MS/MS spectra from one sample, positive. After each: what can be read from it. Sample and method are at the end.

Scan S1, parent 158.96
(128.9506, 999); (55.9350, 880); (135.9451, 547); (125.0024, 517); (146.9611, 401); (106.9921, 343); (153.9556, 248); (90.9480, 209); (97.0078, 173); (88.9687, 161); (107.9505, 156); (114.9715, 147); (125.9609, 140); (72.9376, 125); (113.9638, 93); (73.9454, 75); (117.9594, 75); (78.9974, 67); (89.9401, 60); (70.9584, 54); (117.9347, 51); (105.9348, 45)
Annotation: Reads as inorganic or metal-containing ion. Estimated probability 0.80. Elutes at 106 s.

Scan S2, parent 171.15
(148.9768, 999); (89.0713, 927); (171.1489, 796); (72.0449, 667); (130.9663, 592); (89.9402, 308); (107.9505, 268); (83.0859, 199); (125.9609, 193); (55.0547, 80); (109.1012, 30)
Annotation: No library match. No formula scored well. Fragments with one fitting formula: 89.0713 C3H9N2O+, 83.0859 C6H11+, 72.0449 C3H6NO+, 55.0547 C4H7+. Elutes at 108 s.

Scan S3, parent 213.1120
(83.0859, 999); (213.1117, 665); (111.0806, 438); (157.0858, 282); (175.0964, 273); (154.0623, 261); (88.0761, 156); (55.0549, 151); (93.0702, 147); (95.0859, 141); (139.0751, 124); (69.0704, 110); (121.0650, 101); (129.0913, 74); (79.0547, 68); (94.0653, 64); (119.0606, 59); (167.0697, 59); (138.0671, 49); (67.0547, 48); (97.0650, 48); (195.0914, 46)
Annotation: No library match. No formula scored well. Fragments with one fitting formula: 157.0858 C8H13O3+, 129.0913 C7H13O2+, 121.0650 C8H9O+, 119.0606 C7H7N2+, 111.0806 C7H11O+, 95.0859 C7H11+, 94.0653 C6H8N+, 93.0702 C7H9+, 88.0761 C4H10NO+, 83.0859 C6H11+, 79.0547 C6H7+, 69.0704 C5H9+. Elutes at 112 s.

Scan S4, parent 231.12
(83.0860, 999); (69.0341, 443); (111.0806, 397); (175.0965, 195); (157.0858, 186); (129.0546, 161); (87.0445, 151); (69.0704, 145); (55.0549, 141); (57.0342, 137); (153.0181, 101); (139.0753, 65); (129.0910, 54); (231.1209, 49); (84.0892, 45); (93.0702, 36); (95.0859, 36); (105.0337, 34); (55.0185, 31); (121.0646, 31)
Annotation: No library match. No formula scored well. Fragments with one fitting formula: 157.0858 C8H13O3+, 69.0704 C5H9+. Elutes at 111 s.

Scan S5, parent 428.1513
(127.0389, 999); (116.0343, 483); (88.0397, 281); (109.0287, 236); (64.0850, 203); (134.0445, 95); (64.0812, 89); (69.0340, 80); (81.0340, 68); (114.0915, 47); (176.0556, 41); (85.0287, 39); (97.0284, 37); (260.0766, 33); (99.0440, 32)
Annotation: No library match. No formula scored well. Fragments with one fitting formula: 127.0389 C6H7O3+, 116.0343 C4H6NO3+, 109.0287 C6H5O2+, 88.0397 C3H6NO2+, 81.0340 C5H5O+, 69.0340 C4H5O+. Elutes at 117 s.

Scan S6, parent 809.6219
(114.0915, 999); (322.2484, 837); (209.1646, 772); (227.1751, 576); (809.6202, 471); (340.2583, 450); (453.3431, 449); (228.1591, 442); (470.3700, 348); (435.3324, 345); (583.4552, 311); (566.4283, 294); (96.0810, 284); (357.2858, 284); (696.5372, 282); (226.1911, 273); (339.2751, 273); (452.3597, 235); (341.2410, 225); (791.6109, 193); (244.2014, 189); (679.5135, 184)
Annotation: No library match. No formula scored well. Fragments with one fitting formula: 114.0915 C6H12NO+, 96.0810 C6H10N+. Elutes at 117 s.

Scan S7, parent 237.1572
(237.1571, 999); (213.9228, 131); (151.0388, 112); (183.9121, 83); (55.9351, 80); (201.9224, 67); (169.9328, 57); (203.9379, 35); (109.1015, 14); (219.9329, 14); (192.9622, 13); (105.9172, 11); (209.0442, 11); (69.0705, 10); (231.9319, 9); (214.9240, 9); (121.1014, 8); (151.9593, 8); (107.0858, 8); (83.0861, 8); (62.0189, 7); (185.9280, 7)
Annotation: Reads as inorganic or metal-containing ion. Estimated probability 0.80. Elutes at 113 s.

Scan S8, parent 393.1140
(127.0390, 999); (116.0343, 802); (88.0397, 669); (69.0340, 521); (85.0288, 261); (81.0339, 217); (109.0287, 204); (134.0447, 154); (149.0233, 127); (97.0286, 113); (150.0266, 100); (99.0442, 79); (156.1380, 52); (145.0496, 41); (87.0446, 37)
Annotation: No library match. No formula scored well. Fragments with one fitting formula: 127.0390 C6H7O3+, 116.0343 C4H6NO3+, 109.0287 C6H5O2+, 99.0442 C5H7O2+, 97.0286 C5H5O2+, 88.0397 C3H6NO2+, 85.0288 C4H5O2+, 81.0339 C5H5O+, 69.0340 C4H5O+. Elutes at 117 s.

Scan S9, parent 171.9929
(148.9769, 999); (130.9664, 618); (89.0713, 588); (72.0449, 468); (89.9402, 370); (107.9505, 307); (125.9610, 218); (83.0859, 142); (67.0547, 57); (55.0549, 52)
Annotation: Reads as inorganic or metal-containing ion. Estimated probability 0.80. Elutes at 108 s.

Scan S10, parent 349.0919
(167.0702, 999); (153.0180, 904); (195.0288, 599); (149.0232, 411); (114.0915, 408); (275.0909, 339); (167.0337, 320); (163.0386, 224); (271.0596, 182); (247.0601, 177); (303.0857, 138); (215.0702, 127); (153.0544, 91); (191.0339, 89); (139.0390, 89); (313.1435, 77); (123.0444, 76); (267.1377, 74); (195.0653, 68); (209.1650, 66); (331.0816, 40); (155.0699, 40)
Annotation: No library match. No formula scored well. Fragments with one fitting formula: 153.0544 C8H9O3+, 139.0390 C7H7O3+, 123.0444 C7H7O2+, 114.0915 C6H12NO+. Elutes at 115 s.

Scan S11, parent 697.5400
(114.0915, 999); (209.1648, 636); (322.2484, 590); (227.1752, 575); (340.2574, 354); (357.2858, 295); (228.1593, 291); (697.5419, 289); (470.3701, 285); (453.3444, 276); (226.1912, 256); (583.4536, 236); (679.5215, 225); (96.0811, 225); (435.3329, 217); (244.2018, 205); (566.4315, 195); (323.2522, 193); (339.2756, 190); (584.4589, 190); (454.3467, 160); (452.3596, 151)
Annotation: Ion C36H70N7O6+, likely [M+H]+ of C36H69N7O6; structure open. What was isolated is the M+1 isotope of that ion. Estimated probability 0.75. Elutes at 110 s.

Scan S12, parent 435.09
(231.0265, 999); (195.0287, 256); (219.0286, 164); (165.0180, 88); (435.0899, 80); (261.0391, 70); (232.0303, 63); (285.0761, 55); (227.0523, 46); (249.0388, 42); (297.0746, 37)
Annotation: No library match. No formula scored well. Elutes at 114 s.

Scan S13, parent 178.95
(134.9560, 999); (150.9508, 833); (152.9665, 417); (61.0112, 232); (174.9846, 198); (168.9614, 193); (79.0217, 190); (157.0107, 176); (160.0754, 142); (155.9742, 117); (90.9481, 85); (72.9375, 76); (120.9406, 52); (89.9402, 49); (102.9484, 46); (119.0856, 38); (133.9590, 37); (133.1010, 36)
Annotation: Reads as inorganic or metal-containing ion. Estimated probability 0.80. Elutes at 108 s.

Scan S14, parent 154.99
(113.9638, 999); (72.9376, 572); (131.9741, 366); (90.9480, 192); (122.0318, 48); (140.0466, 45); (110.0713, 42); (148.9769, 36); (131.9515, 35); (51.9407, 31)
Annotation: Reads as inorganic or metal-containing ion. Estimated probability 0.80. Elutes at 107 s.

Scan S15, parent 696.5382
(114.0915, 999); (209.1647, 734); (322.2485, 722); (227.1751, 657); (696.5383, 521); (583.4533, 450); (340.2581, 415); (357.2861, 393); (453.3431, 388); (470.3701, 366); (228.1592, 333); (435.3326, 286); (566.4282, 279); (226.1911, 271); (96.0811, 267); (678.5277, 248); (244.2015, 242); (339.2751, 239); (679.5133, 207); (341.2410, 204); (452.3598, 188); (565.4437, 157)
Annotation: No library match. No formula scored well. Fragments with one fitting formula: 114.0915 C6H12NO+, 96.0811 C6H10N+. Elutes at 109 s.

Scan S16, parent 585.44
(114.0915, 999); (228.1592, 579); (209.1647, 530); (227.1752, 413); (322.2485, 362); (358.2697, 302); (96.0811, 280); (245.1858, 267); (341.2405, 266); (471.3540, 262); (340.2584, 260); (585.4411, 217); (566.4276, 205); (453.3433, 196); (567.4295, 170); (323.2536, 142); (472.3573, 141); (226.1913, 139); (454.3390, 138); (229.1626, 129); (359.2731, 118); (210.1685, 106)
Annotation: Tentatively NCCCCCC(=O)NCCCCCC(=O)NCCCCCC(=O)NCCCCCC(=O)NCCCCCC(=O)O (C30H57N5O6, [M+H]+). What was isolated is the M+1 isotope of that ion. Estimated probability 0.59. Elutes at 113 s.

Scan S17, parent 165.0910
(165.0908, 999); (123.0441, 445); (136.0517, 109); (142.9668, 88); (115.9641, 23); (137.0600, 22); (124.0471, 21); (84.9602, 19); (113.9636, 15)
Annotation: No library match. No formula scored well. Fragments with one fitting formula: 137.0600 C8H9O2+, 123.0441 C7H7O2+. Elutes at 119 s.

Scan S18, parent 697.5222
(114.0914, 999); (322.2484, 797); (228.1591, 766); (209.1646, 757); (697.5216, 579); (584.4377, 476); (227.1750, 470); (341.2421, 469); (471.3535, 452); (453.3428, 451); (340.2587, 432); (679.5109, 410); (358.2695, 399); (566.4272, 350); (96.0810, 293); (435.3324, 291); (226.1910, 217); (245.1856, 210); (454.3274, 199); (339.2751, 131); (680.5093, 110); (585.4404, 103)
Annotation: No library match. No formula scored well. Fragments with one fitting formula: 114.0914 C6H12NO+, 96.0810 C6H10N+. Elutes at 121 s.

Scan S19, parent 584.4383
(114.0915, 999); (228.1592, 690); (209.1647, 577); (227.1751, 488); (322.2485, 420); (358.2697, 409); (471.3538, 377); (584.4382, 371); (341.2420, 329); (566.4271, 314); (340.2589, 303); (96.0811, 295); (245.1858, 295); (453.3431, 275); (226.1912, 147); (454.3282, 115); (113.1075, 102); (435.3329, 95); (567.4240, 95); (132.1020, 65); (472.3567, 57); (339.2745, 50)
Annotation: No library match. No formula scored well. Fragments with one fitting formula: 132.1020 C6H14NO2+, 114.0915 C6H12NO+, 113.1075 C6H13N2+, 96.0811 C6H10N+. Elutes at 113 s.

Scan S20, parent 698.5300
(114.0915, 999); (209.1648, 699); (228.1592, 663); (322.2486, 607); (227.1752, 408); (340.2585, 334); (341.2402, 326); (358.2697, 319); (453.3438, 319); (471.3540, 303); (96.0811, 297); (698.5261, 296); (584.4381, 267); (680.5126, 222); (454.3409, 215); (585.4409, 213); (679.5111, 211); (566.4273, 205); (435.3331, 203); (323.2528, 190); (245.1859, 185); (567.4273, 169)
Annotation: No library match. No formula scored well. Fragments with one fitting formula: 114.0915 C6H12NO+, 96.0811 C6H10N+. Elutes at 122 s.

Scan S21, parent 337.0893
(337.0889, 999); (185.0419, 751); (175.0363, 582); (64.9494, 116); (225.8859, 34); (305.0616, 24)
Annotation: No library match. No formula scored well. Elutes at 107 s.

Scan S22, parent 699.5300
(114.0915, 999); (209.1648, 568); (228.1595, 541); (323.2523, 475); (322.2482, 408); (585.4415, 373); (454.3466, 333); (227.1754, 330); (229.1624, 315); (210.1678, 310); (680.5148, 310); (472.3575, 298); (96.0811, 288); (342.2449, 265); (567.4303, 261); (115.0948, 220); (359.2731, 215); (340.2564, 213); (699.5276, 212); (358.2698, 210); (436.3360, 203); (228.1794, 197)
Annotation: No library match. No formula scored well. Fragments with one fitting formula: 114.0915 C6H12NO+, 96.0811 C6H10N+. Elutes at 122 s.

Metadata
Source: Euphorbiaceae
Acquired on: Q-Exactive Plus
Preparation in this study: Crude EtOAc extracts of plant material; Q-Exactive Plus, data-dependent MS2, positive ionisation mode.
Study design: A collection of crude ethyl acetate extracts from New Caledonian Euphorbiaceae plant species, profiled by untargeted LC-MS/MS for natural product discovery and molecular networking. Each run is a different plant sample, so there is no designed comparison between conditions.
Method: Q-Exactive Plus, ddMS2, positive mode
Extract: ethyl acetate
Material: plant crude extract
Setting: New Caledonia
Project: New Caledonian Euphorbiaceae part1
Accession: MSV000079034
